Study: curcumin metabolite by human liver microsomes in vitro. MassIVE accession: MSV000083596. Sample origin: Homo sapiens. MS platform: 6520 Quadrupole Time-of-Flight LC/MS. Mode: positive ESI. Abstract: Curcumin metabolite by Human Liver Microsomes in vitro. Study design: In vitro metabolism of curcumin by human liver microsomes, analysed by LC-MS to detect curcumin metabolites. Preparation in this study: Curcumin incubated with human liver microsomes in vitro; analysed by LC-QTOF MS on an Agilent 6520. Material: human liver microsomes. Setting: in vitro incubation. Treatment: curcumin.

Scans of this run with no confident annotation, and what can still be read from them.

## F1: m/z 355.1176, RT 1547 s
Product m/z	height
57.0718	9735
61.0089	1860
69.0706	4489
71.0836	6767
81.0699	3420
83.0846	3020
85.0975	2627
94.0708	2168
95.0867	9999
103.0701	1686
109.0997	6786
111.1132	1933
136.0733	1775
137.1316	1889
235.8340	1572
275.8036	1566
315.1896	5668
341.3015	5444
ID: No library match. No formula scored well. Small ions: 137.1316 C10H17+, 83.0846 C6H11+, 81.0699 C6H9+, 69.0706 C5H9+.

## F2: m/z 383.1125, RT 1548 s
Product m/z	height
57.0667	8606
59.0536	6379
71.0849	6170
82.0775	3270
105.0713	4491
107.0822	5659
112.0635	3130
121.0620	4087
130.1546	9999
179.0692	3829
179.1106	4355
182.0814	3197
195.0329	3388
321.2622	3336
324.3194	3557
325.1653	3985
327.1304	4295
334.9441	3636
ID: Ion formula probably C21H19O7+. Some main peaks are unassigned, so the spectrum may be mixed.

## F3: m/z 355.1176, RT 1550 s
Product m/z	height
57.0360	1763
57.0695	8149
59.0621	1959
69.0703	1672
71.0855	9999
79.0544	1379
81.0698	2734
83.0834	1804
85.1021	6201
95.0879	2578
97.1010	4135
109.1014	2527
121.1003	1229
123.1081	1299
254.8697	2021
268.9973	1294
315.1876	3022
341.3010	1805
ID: Ion formula probably C20H19O6+.

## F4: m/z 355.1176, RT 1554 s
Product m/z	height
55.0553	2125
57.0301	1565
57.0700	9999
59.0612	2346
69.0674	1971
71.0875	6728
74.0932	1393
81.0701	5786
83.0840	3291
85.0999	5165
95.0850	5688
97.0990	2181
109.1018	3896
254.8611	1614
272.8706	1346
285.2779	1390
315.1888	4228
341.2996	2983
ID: Ion formula probably C20H19O6+. Some main peaks are unassigned, so the spectrum may be mixed.

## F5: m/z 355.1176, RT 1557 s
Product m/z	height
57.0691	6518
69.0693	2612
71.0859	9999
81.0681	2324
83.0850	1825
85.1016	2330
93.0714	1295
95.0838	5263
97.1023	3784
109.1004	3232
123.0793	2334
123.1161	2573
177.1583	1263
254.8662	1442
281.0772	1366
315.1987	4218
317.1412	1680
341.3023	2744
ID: Ion formula probably C20H19O6+.

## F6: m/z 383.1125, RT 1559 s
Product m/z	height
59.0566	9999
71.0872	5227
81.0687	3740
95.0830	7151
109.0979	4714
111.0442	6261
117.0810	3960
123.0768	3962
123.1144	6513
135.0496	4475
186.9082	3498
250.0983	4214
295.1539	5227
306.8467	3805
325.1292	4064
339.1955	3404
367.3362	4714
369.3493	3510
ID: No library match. No formula scored well. Small ions: 111.0442 C6H7O2+.

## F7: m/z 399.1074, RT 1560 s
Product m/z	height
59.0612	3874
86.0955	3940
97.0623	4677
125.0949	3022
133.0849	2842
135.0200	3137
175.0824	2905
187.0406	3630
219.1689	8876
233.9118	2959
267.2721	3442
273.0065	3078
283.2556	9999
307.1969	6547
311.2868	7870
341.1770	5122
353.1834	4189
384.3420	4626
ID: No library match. No formula scored well. Small ions: 86.0955 C5H12N+.

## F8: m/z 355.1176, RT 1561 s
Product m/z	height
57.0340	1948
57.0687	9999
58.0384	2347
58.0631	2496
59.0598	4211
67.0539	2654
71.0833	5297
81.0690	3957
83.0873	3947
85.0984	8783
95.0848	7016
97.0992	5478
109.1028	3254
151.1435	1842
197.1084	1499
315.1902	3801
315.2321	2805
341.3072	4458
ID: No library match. No formula scored well. Small ions: 95.0848 C7H11+, 81.0690 C6H9+, 67.0539 C5H7+, 59.0598 C2H7N2+, 57.0340 C3H5O+.

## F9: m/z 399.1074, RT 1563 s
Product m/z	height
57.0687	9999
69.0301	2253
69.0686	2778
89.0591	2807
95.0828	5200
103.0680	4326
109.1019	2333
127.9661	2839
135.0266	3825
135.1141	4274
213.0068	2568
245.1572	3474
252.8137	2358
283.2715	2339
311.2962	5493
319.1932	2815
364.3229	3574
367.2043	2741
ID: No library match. No formula scored well. Small ions: 109.1019 C8H13+, 89.0591 C4H9O2+, 57.0687 C4H9+.

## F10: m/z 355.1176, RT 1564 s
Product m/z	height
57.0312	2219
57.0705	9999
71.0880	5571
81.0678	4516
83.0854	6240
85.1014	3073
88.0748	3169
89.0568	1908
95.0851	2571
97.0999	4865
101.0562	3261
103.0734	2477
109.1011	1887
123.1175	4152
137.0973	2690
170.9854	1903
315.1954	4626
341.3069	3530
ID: Ion formula probably C20H19O6+. Some main peaks are unassigned, so the spectrum may be mixed.

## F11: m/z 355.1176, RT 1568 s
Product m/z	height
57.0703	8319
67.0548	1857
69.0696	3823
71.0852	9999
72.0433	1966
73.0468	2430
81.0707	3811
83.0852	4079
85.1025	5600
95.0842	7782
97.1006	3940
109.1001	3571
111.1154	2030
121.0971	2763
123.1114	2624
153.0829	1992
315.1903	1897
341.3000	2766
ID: Ion formula probably C20H19O6+.

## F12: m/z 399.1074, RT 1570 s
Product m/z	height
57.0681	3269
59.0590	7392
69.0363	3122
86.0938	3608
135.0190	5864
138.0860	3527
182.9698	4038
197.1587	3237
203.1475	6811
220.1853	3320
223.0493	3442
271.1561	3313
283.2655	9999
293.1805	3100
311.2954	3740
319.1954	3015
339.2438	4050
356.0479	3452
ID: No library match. No formula scored well.

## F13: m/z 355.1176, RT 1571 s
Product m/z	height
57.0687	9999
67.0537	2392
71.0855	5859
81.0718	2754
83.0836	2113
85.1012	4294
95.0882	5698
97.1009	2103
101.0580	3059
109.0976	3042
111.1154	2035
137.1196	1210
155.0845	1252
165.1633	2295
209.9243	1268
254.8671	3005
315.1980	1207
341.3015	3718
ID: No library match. No formula scored well. Small ions: 155.0845 C12H11+, 97.1009 C7H13+, 85.1012 C6H13+, 71.0855 C5H11+, 67.0537 C5H7+, 57.0687 C4H9+.

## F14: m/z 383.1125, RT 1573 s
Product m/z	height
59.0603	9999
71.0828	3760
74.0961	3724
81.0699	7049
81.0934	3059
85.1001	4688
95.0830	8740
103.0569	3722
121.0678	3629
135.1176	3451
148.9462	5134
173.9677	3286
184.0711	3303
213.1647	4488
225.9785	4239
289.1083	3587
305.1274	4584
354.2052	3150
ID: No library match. No formula scored well. Small ions: 85.1001 C6H13+, 81.0699 C6H9+, 74.0961 C4H12N+, 59.0603 C2H7N2+.

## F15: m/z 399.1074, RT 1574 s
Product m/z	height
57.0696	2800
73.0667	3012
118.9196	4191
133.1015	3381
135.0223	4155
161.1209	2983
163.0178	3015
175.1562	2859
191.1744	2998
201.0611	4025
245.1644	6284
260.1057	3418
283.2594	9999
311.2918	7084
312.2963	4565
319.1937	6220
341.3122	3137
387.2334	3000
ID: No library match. No formula scored well. Small ions: 133.1015 C10H13+, 57.0696 C4H9+.

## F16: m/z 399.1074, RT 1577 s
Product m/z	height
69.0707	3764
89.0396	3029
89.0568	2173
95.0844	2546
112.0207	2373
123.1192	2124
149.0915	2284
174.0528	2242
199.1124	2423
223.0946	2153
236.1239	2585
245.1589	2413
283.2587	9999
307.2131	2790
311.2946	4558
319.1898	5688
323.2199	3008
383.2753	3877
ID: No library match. No formula scored well. Small ions: 149.0915 C5H13N2O3+, 95.0844 C7H11+.

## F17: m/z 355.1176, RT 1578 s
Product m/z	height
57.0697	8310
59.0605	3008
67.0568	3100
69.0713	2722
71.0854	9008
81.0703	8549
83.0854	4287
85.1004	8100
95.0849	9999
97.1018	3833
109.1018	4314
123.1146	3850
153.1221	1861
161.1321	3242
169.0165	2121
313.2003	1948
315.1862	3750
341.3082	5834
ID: Ion formula probably C20H19O6+.

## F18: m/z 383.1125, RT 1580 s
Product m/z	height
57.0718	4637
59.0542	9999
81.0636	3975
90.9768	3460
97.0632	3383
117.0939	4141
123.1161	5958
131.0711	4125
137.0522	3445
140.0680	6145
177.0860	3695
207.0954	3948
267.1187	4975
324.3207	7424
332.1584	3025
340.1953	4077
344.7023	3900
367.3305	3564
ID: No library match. No formula scored well. Small ions: 123.1161 C9H15+.

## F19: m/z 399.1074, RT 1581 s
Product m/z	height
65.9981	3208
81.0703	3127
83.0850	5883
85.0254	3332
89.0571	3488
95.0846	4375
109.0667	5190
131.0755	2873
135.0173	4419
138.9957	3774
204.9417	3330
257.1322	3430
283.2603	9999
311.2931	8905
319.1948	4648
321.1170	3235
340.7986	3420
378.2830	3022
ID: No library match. No formula scored well. Small ions: 95.0846 C7H11+, 83.0850 C6H11+, 81.0703 C6H9+.

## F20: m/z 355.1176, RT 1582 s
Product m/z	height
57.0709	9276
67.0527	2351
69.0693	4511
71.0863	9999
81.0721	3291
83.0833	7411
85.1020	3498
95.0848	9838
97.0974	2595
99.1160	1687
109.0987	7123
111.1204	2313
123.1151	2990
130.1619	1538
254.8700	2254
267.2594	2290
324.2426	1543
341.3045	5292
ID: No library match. No formula scored well. Small ions: 99.1160 C7H15+, 95.0848 C7H11+, 85.1020 C6H13+, 71.0863 C5H11+, 69.0693 C5H9+.

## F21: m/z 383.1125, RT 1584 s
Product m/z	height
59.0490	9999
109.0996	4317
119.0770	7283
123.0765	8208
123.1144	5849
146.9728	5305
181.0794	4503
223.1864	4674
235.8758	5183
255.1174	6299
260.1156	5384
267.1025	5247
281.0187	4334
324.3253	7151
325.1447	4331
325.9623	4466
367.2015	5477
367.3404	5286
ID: Ion formula probably C21H19O7+. Some main peaks are unassigned, so the spectrum may be mixed.

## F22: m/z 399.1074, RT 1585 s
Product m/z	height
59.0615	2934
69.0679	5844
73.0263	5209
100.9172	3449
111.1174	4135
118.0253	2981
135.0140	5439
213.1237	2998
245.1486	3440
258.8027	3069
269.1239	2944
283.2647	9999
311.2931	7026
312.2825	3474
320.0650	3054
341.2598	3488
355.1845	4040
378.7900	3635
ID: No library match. No formula scored well. Small ions: 111.1174 C8H15+.

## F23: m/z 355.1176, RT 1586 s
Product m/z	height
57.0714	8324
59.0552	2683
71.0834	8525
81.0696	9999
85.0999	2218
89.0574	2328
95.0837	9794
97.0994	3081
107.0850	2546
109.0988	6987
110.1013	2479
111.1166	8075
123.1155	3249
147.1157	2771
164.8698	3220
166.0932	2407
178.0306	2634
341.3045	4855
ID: Ion formula probably C20H19O6+. Some main peaks are unassigned, so the spectrum may be mixed.

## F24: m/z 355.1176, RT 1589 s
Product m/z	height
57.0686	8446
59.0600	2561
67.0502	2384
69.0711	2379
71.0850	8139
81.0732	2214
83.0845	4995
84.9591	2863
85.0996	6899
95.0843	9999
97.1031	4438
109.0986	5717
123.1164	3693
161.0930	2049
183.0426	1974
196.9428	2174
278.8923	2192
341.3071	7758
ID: Ion formula probably C20H19O6+. Some main peaks are unassigned, so the spectrum may be mixed.

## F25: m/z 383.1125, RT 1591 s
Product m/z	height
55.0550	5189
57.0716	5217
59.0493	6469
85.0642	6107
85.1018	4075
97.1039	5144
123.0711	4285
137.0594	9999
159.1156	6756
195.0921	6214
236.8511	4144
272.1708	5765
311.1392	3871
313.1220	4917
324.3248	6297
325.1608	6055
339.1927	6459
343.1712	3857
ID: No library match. No formula scored well. Small ions: 159.1156 C12H15+, 85.1018 C6H13+, 59.0493 C3H7O+, 55.0550 C4H7+.
